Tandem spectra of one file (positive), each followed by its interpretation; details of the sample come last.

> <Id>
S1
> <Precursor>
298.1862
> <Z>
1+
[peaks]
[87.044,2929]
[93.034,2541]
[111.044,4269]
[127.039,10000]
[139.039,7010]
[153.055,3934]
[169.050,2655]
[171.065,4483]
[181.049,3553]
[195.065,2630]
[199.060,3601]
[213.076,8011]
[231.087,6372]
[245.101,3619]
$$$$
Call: Likely formula C12H24O7 ([M+NH4]+, ion C12H28NO7+). This scan alone may not settle the call. Retention time: 1.2 min.
Assigned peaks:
  87.044: C4H7O2+
  93.034: C6H5O+
  111.044: C6H7O2+
  127.039: C6H7O3+
  139.039: C7H7O3+
  153.055: C8H9O3+
Candidates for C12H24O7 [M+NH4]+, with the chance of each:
  43% CCOC(=O)COCCOCCOCCOCCO
  57% none of these

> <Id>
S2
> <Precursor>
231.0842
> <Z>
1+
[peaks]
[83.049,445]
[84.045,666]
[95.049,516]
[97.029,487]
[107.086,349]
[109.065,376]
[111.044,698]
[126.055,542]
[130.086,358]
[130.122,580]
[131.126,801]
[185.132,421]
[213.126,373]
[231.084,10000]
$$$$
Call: Composition C8H16NaO6+; not identified further. This scan alone may not settle the call. Retention time: 1.0 min.

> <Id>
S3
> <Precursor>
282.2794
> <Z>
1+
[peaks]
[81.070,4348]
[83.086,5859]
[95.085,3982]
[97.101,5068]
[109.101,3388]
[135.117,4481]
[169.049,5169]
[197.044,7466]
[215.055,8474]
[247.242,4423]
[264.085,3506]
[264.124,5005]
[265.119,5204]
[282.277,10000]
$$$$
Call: Composition C18H36NO+; not identified further. Retention time: 1.5 min.

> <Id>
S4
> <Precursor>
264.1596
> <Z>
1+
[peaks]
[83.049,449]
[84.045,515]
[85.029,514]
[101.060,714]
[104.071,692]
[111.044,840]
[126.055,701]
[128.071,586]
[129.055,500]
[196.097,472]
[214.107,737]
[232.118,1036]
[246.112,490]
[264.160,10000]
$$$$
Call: Best ion formula, uncertain: C15H22NO3+. Retention time: 1.2 min.
Assigned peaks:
  83.049: C5H7O+
  84.045: C4H6NO+
  85.029: C4H5O2+
  101.060: C5H9O2+
  104.071: C4H10NO2+
  111.044: C6H7O2+
  126.055: C6H8NO2+
  128.071: C6H10NO2+
  129.055: C6H9O3+
  196.097: C10H14NO3+
  264.160: C15H22NO3+ precursor

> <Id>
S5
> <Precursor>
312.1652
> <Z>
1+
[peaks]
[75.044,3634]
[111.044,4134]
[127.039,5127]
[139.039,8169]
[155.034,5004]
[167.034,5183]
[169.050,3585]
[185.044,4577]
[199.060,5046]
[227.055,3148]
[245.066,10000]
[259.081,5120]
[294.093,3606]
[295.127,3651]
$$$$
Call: Best ion formula, uncertain: C12H26NO8+. Another ion of the same compound would help confirm this. Retention time: 1.5 min.
Assigned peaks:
  75.044: C3H7O2+
  111.044: C6H7O2+
  127.039: C6H7O3+
  139.039: C7H7O3+
  155.034: C7H7O4+
  167.034: C8H7O4+
  169.050: C8H9O4+
  199.060: C9H11O5+

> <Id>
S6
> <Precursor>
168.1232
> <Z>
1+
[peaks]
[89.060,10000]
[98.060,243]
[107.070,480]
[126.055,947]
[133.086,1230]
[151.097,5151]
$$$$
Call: Likely Triethylene glycol, OCCOCCOCCO (C6H14O4, [M+NH4]+). Class: Organooxygen compounds. Retention time: 1.1 min.
Assigned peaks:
  89.060: C4H9O2+ from *CCOCCO
  107.070: C4H11O3+ from *OCCOCCO
  133.086: C6H13O3+
  151.097: C6H15O4+
Candidates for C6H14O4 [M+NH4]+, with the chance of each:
  81% Triethylene glycol, OCCOCCOCCO
  19% none of these

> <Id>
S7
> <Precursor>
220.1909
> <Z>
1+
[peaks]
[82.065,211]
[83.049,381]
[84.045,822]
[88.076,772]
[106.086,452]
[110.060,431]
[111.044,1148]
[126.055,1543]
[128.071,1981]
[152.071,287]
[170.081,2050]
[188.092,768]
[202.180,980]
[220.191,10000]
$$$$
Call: Best ion formula, uncertain: C11H26NO3+. Retention time: 1.4 min.

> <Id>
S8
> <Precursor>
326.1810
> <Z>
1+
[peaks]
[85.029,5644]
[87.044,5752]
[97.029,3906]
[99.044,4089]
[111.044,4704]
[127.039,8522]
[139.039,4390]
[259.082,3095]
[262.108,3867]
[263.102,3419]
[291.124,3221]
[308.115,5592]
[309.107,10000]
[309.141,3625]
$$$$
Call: Best ion formula, uncertain: C13H28NO8+. The call may need more than this one scan. Retention time: 1.4 min.

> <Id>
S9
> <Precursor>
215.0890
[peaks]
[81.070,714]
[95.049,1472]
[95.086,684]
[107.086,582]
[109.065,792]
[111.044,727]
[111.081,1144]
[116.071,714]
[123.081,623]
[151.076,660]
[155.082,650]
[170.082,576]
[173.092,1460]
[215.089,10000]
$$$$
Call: Likely formula C8H16O5 ([M+Na]+, ion C8H16NaO5+). Retention time: 1.2 min.
Assigned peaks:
  81.070: C6H9+
  95.049: C6H7O+
  95.086: C7H11+
  107.086: C8H11+
  109.065: C7H9O+
  111.044: C6H7O2+
  111.081: C7H11O+
  123.081: C8H11O+
  215.089: C8H16NaO5+ precursor

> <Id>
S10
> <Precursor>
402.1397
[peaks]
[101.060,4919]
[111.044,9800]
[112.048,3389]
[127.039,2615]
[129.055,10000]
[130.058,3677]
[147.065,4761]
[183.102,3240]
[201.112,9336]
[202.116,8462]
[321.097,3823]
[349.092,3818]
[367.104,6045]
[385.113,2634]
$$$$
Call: Likely formula C17H20O10 ([M+NH4]+, ion C17H24NO10+). Retention time: 1.6 min.
Assigned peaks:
  101.060: C5H9O2+
  111.044: C6H7O2+
  127.039: C6H7O3+
  129.055: C6H9O3+
  147.065: C6H11O4+
  183.102: C10H15O3+
  201.112: C10H17O4+
  321.097: C16H17O7+
  349.092: C17H17O8+
  367.104: C17H19O9+
  385.113: C17H21O10+

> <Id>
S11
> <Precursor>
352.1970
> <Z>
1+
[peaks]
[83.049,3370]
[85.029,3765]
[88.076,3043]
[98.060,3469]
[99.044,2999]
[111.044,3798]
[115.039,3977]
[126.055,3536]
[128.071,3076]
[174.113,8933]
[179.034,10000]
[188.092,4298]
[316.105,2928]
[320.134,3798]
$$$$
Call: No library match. No confident formula. By mass alone: 174.113 C8H16NO3+, 128.071 C6H10NO2+, 126.055 C6H8NO2+, 115.039 C5H7O3+, 111.044 C6H7O2+, 99.044 C5H7O2+, 98.060 C5H8NO+, 88.076 C4H10NO+, 85.029 C4H5O2+, 83.049 C5H7O+. Retention time: 1.0 min.

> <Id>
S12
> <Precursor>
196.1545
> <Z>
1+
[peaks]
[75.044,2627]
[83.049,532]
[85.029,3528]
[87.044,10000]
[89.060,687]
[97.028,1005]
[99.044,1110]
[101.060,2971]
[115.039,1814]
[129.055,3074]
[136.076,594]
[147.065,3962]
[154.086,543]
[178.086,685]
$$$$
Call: Likely formula C8H18O4 ([M+NH4]+, ion C8H22NO4+). Retention time: 1.1 min.
Assigned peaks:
  75.044: C3H7O2+
  83.049: C5H7O+
  85.029: C4H5O2+
  87.044: C4H7O2+
  89.060: C4H9O2+
  99.044: C5H7O2+
  101.060: C5H9O2+

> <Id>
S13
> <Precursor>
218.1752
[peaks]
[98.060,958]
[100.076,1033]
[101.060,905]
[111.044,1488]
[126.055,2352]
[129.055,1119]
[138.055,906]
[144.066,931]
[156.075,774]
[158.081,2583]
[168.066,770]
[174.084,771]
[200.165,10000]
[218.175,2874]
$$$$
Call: Likely formula C11H23NO3 ([M+H]+, ion C11H24NO3+). Retention time: 1.5 min.
Assigned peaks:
  98.060: C5H8NO+
  100.076: C5H10NO+
  101.060: C5H9O2+
  111.044: C6H7O2+
  200.165: C11H22NO2+
  218.175: C11H24NO3+ precursor

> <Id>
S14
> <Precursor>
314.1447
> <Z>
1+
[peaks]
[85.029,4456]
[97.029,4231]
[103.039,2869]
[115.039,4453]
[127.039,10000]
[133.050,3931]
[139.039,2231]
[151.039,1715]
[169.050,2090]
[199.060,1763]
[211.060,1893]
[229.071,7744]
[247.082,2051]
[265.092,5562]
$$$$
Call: Tentatively COC(=O)C1(OC)CC(O)C(O)C(C(O)C(O)CO)O1 or a related isomer (C11H20O9, [M+NH4]+). Class: Organooxygen compounds. Retention time: 1.1 min.
Assigned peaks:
  85.029: C4H5O2+
  97.029: C5H5O2+
  103.039: C4H7O3+
  115.039: C5H7O3+
  127.039: C6H7O3+
  133.050: C5H9O4+
  139.039: C7H7O3+
  151.039: C8H7O3+
  169.050: C8H9O4+
  199.060: C9H11O5+
  211.060: C10H11O5+
  229.071: C10H13O6+
  247.082: C10H15O7+
  265.092: C10H17O8+
Candidates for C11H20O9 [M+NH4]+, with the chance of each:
  20% COC(=O)C1(OC)CC(O)C(O)C(C(O)C(O)CO)O1
  80% none of these

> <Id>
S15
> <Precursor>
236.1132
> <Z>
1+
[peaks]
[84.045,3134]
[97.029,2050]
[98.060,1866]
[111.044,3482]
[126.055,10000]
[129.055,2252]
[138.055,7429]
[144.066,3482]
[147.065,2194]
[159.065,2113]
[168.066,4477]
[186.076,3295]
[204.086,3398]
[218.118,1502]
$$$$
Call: Likely Methyl 2-acetamido-2-deoxy-glucopyranoside, COC1OC(CO)C(O)C(O)C1NC(C)=O or a close isomer (C9H17NO6, [M+H]+). Class: Organooxygen compounds. Retention time: 1.0 min.
Assigned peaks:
  84.045: C4H6NO+
  97.029: C5H5O2+
  98.060: C5H8NO+
  111.044: C6H7O2+
  126.055: C6H8NO2+
  129.055: C6H9O3+
  138.055: C7H8NO2+
  144.066: C6H10NO3+
  147.065: C6H11O4+
  159.065: C7H11O4+
  168.066: C8H10NO3+
  186.076: C8H12NO4+
  204.086: C8H14NO5+

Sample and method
Source given for the study: environmental samples
Acquired on: Q Exactive
Study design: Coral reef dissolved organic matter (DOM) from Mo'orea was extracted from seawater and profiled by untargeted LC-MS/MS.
Material: seawater DOM (PPL extract)
Method: Q Exactive LC-MS/MS, PPL extract
Setting: coral reef, Mo'orea
Dataset: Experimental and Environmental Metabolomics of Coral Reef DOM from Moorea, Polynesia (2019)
